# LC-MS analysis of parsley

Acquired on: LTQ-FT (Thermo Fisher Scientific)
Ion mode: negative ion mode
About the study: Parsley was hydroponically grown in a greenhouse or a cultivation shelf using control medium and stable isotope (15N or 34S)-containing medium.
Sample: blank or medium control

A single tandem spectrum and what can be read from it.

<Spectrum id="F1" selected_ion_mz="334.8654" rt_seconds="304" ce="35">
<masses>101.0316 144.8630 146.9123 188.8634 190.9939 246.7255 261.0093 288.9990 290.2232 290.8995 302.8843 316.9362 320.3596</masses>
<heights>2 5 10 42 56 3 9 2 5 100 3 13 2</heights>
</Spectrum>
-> Reads as inorganic or metal-containing ion.
